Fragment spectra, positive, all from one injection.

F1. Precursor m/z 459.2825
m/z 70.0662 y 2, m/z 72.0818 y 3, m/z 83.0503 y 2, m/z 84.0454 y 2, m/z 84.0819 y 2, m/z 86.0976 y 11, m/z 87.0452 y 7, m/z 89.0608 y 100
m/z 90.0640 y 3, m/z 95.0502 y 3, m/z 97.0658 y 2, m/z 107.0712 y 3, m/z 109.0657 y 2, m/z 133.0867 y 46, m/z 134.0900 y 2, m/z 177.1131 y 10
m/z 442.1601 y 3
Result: Small ions: 89.0608 C4H9O2+, 87.0452 C4H7O2+, 86.0976 C5H12N+. RT = 247 s

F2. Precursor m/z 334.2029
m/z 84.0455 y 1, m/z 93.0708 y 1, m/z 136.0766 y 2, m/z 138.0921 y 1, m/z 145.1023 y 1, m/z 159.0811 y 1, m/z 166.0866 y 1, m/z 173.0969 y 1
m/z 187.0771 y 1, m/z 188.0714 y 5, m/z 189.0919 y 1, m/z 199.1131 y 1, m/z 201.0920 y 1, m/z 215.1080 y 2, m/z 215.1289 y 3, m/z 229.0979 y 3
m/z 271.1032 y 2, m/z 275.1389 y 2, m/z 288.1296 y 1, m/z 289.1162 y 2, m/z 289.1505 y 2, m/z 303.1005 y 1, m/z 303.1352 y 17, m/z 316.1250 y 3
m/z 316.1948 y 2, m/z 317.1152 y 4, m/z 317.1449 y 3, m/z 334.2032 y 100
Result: Tentative composition C19H28NO4+. This scan alone may not settle the call. RT = 247 s

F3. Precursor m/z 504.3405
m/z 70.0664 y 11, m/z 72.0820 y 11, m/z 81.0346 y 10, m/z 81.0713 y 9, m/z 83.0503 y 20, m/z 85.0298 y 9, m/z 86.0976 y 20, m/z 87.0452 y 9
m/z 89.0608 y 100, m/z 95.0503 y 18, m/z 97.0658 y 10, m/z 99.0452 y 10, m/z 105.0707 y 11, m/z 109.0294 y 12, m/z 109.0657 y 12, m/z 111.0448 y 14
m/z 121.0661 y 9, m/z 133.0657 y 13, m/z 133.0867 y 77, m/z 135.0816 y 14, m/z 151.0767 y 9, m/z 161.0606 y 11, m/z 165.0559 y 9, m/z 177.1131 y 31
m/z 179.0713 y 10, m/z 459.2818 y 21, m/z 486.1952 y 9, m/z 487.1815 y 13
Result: Losses from the precursor: C2H7N to 459.2818. Small ions: 109.0657 C7H9O+, 95.0503 C6H7O+, 89.0608 C4H9O2+, 86.0976 C5H12N+, 83.0503 C5H7O+. Ranked ion formulas (unconfirmed): C26H50NO6S+ (score 0.13, explains 96%). RT = 248 s

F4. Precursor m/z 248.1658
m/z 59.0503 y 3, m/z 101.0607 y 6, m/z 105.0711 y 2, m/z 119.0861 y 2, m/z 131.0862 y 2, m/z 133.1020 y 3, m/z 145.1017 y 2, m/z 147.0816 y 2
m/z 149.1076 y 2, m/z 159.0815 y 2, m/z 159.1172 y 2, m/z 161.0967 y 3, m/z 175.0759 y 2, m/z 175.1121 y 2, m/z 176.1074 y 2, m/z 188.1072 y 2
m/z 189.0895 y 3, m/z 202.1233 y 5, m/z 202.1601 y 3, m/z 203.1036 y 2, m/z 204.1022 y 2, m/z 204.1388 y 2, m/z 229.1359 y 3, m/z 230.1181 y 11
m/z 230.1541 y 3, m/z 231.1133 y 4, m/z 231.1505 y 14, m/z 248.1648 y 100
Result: Losses from the precursor: CH2O2 to 202.1601, C2H6O to 202.1233. Ion formula C15H22NO2+; adduct and structure open. RT = 250 s

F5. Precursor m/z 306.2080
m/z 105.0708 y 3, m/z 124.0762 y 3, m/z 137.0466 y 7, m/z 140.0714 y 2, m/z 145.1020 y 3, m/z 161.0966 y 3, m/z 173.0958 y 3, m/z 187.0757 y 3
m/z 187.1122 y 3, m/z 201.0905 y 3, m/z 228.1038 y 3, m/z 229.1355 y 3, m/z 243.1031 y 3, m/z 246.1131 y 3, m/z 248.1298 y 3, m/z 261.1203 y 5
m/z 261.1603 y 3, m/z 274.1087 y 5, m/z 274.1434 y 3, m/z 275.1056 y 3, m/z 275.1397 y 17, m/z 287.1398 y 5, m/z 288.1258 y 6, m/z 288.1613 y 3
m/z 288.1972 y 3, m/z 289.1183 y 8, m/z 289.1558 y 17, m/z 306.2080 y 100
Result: Losses from the precursor: H2O to 288.1972. Tentative composition C18H28NO3+. This scan alone may not settle the call. RT = 251 s

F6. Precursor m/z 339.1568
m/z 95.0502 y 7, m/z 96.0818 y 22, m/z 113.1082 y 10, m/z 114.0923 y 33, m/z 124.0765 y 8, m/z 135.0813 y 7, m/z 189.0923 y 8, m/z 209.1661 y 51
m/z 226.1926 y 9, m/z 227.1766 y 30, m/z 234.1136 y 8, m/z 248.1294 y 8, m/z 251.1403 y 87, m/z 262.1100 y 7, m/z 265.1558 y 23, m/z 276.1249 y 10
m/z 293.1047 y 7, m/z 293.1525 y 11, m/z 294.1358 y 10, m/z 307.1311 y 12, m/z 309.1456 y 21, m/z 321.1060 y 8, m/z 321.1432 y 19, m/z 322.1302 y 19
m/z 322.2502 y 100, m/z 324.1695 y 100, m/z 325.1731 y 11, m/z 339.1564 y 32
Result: Losses from the precursor: NH3 to 322.1302, CH2O to 309.1456, CH4O to 307.1311, C2H2O3 to 265.1558. Ion formula C16H23N2O6+; adduct and structure open. Class: Carboxylic acids and derivatives. This scan alone may not settle the call. RT = 252 s

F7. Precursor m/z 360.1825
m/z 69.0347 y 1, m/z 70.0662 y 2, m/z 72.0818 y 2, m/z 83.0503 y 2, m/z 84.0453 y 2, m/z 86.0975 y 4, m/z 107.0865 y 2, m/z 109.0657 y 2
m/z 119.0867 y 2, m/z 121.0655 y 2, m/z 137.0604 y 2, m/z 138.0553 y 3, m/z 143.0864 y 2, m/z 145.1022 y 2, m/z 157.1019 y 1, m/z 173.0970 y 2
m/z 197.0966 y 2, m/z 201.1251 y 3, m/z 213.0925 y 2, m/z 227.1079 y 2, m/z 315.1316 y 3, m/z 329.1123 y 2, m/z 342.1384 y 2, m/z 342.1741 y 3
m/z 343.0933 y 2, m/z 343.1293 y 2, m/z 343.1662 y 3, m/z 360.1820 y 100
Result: Losses from the precursor: C8H13NO5 to 157.1019. Tentative composition C20H26NO5+. RT = 252 s

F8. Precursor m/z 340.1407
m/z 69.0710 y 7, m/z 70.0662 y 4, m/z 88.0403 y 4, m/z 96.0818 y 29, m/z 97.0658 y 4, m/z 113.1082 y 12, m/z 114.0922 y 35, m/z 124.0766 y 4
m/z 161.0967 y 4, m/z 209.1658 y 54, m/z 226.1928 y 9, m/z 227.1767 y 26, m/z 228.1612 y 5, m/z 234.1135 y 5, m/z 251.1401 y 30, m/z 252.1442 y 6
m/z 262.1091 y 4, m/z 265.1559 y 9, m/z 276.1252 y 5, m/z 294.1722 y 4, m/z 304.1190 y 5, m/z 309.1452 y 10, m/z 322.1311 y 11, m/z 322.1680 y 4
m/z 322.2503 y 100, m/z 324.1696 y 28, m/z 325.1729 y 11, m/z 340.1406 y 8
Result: Losses from the precursor: H2O to 322.1311. Tentative composition C16H22NO7+. This scan alone may not settle the call. RT = 253 s

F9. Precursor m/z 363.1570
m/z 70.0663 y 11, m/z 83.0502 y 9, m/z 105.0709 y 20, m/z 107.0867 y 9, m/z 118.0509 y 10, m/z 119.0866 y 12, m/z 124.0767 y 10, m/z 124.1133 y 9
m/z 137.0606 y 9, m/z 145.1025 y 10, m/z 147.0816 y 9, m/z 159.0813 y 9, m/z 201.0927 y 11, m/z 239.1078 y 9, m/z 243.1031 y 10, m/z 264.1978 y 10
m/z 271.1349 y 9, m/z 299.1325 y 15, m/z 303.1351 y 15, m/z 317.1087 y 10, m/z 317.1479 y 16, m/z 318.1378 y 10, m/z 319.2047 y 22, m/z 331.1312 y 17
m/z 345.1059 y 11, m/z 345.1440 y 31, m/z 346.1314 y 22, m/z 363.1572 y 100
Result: Losses from the precursor: NH3 to 346.1314, CH4O to 331.1312, C2H4O2 to 303.1351. Tentative composition C18H23N2O6+. This scan alone may not settle the call. RT = 253 s

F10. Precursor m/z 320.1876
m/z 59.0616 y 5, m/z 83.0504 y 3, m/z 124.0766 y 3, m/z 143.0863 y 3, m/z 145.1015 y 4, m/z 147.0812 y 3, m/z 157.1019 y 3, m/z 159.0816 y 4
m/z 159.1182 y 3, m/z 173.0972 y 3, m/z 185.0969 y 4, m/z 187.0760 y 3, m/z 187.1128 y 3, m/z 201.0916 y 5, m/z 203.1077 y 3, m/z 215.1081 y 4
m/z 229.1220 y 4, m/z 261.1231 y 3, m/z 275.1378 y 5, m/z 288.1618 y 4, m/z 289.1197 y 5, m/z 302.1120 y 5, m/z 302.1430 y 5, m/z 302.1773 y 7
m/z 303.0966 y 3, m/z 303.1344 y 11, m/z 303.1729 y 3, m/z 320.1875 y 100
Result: Losses from the precursor: H2O to 302.1773, CH4O to 288.1618. Tentative composition C18H26NO4+. RT = 254 s

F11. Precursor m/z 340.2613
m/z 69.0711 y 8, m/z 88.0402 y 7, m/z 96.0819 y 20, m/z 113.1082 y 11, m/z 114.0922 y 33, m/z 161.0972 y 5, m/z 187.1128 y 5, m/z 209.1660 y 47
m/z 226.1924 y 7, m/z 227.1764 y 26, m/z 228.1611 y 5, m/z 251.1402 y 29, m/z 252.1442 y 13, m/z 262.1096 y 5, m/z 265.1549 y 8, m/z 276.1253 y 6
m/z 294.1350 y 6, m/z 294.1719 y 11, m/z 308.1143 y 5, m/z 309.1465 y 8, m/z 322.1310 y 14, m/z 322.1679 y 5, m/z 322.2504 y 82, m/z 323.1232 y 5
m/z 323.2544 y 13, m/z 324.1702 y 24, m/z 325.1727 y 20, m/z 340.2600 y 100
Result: Losses from the precursor: H2O to 322.2504. C18H34N3O3+; most likely C18H33N3O3 as [M+H]+. No structure assigned. RT = 255 s.
Ranked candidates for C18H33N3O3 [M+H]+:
- O=C1CCCCCNC(=O)CCCCCNC(=O)CCCCCN1 0.15
- not listed 0.85

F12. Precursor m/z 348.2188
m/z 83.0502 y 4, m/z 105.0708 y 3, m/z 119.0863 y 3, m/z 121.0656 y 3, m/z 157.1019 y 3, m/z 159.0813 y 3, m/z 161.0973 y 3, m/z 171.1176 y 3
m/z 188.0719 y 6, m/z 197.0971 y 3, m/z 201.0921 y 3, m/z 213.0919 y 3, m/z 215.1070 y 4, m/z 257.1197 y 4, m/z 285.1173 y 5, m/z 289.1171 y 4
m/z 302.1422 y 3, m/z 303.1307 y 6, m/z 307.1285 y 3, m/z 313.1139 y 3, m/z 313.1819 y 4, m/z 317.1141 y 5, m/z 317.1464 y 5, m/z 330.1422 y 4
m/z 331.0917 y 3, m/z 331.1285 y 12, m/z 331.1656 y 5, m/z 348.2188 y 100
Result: Losses from the precursor: H2O + NH3 to 313.1819. Tentative composition C20H30NO4+. RT = 255 s

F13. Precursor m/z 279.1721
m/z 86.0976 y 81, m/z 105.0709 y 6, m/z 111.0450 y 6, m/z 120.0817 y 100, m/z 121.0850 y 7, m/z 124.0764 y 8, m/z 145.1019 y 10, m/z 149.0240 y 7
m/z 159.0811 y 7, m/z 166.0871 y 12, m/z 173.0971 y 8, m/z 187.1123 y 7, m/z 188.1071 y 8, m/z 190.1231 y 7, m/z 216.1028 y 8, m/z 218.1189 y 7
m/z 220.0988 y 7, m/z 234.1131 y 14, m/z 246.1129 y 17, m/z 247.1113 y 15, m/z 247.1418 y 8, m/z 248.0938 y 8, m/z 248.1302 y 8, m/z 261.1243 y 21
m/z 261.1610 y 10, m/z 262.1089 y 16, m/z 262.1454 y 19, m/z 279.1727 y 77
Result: Losses from the precursor: NH3 to 262.1454, C2H7N to 234.1131. C15H23N2O3+; most likely C15H22N2O3 as [M+H]+. No structure assigned. Class: Carboxylic acids and derivatives. RT = 255 s.
Ranked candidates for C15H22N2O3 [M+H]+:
- H-Leu-Phe-OH, CC(C)CC(N)C(=O)NC(Cc1ccccc1)C(=O)O 0.31
- H-Ile-Phe, CCC(C)C(N)C(=O)NC(Cc1ccccc1)C(=O)O 0.03
- not listed 0.66

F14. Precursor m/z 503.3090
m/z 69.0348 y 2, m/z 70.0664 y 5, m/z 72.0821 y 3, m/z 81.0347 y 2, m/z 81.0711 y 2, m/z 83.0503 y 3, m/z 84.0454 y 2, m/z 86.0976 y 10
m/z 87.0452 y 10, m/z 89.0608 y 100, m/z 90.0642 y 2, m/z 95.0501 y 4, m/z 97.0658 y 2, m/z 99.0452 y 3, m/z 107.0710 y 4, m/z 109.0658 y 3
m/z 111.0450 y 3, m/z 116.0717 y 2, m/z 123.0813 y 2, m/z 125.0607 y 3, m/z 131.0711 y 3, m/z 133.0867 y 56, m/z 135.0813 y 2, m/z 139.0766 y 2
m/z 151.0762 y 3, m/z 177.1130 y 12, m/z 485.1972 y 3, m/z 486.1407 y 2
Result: Small ions: 89.0608 C4H9O2+, 87.0452 C4H7O2+, 86.0976 C5H12N+, 70.0664 C4H8N+. RT = 256 s

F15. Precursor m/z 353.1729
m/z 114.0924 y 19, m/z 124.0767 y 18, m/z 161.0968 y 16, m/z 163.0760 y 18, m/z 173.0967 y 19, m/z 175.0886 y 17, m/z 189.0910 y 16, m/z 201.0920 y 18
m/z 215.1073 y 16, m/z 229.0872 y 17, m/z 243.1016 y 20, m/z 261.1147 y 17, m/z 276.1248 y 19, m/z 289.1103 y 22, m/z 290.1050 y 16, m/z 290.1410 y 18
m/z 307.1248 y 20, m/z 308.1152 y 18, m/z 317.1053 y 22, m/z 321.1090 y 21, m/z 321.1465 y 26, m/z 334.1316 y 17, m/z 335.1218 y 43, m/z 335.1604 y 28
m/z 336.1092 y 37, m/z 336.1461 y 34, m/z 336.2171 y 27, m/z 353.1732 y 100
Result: Losses from the precursor: CH4O to 321.1465. Tentative composition C20H26NaO4+. Another ion of the same compound would help confirm this. RT = 257 s

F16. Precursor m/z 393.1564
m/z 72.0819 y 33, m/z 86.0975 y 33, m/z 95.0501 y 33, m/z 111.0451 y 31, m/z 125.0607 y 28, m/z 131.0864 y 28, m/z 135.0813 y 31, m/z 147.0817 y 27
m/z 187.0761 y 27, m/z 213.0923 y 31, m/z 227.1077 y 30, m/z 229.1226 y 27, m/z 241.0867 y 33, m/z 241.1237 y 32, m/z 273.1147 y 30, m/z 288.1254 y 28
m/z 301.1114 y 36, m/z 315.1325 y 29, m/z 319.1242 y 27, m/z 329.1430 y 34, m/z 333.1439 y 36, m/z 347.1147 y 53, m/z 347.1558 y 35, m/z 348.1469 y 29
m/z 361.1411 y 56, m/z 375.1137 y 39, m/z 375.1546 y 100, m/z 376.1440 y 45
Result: Losses from the precursor: C2H6O to 347.1147, C6H12O6 to 213.0923. Small ions: 131.0864 C10H11+, 111.0451 C6H7O2+, 95.0501 C6H7O+, 86.0975 C5H12N+, 72.0819 C4H10N+. RT = 258 s

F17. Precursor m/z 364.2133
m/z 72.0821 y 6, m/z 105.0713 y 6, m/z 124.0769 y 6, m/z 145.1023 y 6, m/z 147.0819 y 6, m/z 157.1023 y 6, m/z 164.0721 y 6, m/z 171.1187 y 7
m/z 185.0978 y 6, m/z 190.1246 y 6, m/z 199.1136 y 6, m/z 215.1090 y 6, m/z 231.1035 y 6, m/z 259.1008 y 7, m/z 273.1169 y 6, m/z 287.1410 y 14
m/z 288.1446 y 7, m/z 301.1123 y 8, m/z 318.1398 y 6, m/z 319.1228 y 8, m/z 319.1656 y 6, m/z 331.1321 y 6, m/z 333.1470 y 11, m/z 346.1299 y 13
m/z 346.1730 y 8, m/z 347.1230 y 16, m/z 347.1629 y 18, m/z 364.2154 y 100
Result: Tentative composition C20H30NO5+. RT = 258 s

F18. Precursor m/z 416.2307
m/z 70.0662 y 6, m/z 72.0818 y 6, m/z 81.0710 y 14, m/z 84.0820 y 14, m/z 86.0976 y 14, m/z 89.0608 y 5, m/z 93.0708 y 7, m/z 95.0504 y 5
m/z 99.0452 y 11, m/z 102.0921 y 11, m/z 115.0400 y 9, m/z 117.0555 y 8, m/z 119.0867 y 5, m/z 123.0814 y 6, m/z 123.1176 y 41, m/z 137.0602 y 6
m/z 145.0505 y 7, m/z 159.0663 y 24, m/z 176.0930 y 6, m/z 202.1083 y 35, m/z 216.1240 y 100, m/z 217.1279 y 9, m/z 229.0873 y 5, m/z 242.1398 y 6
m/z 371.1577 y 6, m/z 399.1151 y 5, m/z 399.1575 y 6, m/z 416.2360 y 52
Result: Small ions: 123.1176 C9H15+, 102.0921 C5H12NO+, 86.0976 C5H12N+, 84.0820 C5H10N+, 81.0710 C6H9+. Ranked ion formulas (unconfirmed): C20H34NO8+ (score 0.66, explains 96%). RT = 259 s

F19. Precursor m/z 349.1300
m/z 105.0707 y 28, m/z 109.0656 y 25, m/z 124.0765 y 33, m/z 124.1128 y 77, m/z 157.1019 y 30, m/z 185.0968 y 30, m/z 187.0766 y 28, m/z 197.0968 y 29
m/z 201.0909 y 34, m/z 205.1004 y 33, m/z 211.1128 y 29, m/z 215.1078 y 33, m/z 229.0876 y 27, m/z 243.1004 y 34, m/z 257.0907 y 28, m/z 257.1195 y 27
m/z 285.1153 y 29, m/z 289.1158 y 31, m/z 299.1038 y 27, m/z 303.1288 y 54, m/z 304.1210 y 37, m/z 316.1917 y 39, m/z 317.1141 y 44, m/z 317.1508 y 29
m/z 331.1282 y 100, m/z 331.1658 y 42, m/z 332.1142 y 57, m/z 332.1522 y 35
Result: Losses from the precursor: CH2O2 + H2O to 285.1153, C6H10O5 to 187.0766. Small ions: 157.1019 C12H13+, 124.1128 C8H14N+, 109.0656 C7H9O+, 105.0707 C8H9+. RT = 260 s

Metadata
Source given for the study: environmental samples
Extract: PPL solid-phase extraction
Material: algae extract 45% in marine DOM
Method: laboratory 12
Study: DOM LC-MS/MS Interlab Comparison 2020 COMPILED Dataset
